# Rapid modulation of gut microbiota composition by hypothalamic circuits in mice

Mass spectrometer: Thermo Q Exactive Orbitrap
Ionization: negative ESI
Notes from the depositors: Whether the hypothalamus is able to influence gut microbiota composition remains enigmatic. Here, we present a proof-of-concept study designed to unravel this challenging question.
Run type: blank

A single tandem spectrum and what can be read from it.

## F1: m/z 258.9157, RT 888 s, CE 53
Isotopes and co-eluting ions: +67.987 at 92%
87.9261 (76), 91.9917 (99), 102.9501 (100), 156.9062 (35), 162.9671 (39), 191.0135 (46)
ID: Likely inorganic or metal-containing ion. (p = 0.80)
